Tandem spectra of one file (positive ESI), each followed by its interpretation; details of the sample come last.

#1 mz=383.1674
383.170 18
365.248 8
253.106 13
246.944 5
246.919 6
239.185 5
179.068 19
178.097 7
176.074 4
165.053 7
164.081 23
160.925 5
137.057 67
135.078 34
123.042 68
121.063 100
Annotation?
C17H28NaO8+; most likely C17H28O8 as [M+Na]+. No structure assigned. A better scan would help confirm this. It comes off at 584 s.
Annotated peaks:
- 121.063 C6H10NaO+
- 123.042 C5H8NaO2+
- 135.078 C7H12NaO+
- 137.057 C6H10NaO2+
- 165.053 C7H10NaO3+
- 179.068 C8H12NaO3+
- 253.106 C11H18NaO5+
- 383.170 C17H28NaO8+ precursor

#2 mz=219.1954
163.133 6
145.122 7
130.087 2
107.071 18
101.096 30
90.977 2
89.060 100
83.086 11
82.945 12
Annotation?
Likely 1-[2-(2-butoxyethoxy)ethoxy]butane, CCCCOCCOCCOCCCC (C12H26O3, [M+H]+). It comes off at 590 s.
Annotated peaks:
- 83.086 C6H11+
- 101.096 C6H13O+
- 107.071 C4H11O3+
- 145.122 C8H17O2+ (C4H10O lost)
- 163.133 C8H19O3+ (C4H8 lost)
Structure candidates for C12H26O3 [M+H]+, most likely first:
- 1-[2-(2-butoxyethoxy)ethoxy]butane, CCCCOCCOCCOCCCC (71%)
- not listed (29%)

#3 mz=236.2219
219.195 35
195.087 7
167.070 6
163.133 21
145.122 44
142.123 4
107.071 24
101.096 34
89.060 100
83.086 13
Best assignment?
Likely 1-[2-(2-butoxyethoxy)ethoxy]butane, CCCCOCCOCCOCCCC (C12H26O3, [M+NH4]+). It comes off at 590 s.
Annotated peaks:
- 83.086 C6H11+
- 101.096 C6H13O+
- 107.071 C4H11O3+
- 163.133 C8H19O3+ (C4H11N lost)
- 219.195 C12H27O3+ (NH3 lost)
Structure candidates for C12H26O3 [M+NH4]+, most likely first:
- 1-[2-(2-butoxyethoxy)ethoxy]butane, CCCCOCCOCCOCCCC (80%)
- not listed (20%)

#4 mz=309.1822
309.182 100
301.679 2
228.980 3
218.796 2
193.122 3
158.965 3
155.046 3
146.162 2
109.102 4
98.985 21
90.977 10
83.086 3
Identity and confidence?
No annotation. It comes off at 609 s.

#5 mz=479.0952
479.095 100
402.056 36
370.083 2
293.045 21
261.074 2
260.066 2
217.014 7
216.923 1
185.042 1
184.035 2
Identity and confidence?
C30H23S3+; most likely C30H23S3 as [M]+. No structure assigned. It comes off at 613 s.

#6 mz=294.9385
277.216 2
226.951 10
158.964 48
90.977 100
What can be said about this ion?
Likely inorganic or metal-containing ion. It comes off at 624 s.

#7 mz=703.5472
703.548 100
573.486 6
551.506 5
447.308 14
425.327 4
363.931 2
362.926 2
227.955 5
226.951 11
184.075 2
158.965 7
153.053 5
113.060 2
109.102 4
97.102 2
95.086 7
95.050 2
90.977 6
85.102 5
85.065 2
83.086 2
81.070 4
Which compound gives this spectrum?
No confident match or formula. It comes off at 626 s.

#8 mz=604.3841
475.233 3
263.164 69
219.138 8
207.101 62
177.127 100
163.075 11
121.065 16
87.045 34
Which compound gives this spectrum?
Likely Cc1cc(CCC(=O)OCCOCCOCCOC(=O)CCc2cc(C)c(O)c(C(C)(C)C)c2)cc(C(C)(C)C)c1O (C34H50O8, [M+NH4]+). It comes off at 635 s.
Annotated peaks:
- 87.045 C4H7O2+
- 121.065 C8H9O+
- 163.075 C10H11O2+
- 177.127 C12H17O+
- 207.101 C12H15O3+
- 219.138 C14H19O2+
- 263.164 C16H23O3+
Structure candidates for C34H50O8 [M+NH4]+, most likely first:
- Cc1cc(CCC(=O)OCCOCCOCCOC(=O)CCc2cc(C)c(O)c(C(C)(C)C)c2)cc(C(C)(C)C)c1O (85%)
- not listed (15%)

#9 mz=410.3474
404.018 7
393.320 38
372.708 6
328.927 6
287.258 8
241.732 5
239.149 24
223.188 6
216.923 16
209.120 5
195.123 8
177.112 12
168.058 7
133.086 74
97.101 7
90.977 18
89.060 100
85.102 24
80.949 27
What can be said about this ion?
[M+NH4]+ of C21H44O6; a weak lead is 2-[2-[2-[2-(2-undecoxyethoxy)ethoxy]ethoxy]ethoxy]ethanol, CCCCCCCCCCCOCCOCCOCCOCCOCCO or something close to it. It comes off at 636 s.
Annotated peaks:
- 85.102 C6H13+
- 97.101 C7H13+
- 195.123 C8H19O5+
- 239.149 C10H23O6+
Structure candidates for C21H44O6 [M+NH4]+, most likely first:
- 2-[2-[2-[2-(2-undecoxyethoxy)ethoxy]ethoxy]ethoxy]ethanol, CCCCCCCCCCCOCCOCCOCCOCCOCCO (63%)
- CC(C)CCCCCCCCOCCOCCOCCOCCOCCO (5%)
- not listed (32%)

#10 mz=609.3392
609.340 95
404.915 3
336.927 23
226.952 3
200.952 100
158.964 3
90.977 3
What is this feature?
Composition C34H50NaO8+; not identified further. This ion alone may not settle the call. Much of the strong signal is not assigned to this ion. It comes off at 641 s.

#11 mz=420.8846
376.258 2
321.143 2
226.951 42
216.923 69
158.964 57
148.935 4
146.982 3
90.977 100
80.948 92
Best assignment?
Likely inorganic or metal-containing ion. It comes off at 642 s.

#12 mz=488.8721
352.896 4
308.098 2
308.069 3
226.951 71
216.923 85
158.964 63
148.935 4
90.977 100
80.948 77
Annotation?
Likely inorganic or metal-containing ion. It comes off at 644 s.

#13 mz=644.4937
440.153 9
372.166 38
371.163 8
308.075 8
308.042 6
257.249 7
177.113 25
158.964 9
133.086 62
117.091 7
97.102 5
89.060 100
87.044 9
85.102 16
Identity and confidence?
[M+NH4]+ of C32H66O11; a weak lead is CCCCCCCCCCCCOCCOCCOCCOCCOCCOCCOCCOCCOCCOCCO or something close to it. Class: Organooxygen compounds. It comes off at 646 s.
Annotated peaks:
- 85.102 C6H13+
- 87.044 C4H7O2+
- 89.060 C4H9O2+
- 97.102 C7H13+
- 117.091 C6H13O2+
- 133.086 C6H13O3+
- 177.113 C8H17O4+
- 257.249 C16H33O2+
Structure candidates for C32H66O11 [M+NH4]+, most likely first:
- CCCCCCCCCCCCOCCOCCOCCOCCOCCOCCOCCOCCOCCOCCO (60%)
- not listed (40%)

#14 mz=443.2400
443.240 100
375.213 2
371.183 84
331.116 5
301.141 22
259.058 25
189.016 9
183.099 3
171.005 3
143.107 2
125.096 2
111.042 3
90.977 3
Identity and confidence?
C24H36NaO6+; most likely C24H36O6 as [M+Na]+. No structure assigned. It comes off at 647 s.

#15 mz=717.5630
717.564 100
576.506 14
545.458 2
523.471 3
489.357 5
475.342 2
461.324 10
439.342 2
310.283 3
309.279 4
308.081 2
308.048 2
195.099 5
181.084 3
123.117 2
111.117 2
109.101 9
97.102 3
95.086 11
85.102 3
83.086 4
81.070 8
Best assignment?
Ion formula probably C42H78NaO7+. This ion alone may not settle the call. It comes off at 649 s.
Annotated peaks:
- 81.070 C6H9+
- 83.086 C6H11+
- 85.102 C6H13+
- 95.086 C7H11+
- 97.102 C7H13+
- 109.101 C8H13+
- 111.117 C8H15+
- 123.117 C9H15+
- 181.084 C8H14NaO3+
- 195.099 C9H16NaO3+
- 309.279 C20H37O2+
- 439.342 C26H47O5+
- 461.324 C26H46NaO5+
- 475.342 C27H48NaO5+
- 489.357 C28H50NaO5+
- 523.471 C31H64NaO4+
- 545.458 C35H61O4+
- 717.564 C42H78NaO7+ precursor

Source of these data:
Acquired on: Q Exactive
Run type: standard
Method: Q Exactive, positive mode, top5 DDA
Title: Pseudonitzschia Cell Extracts 191228
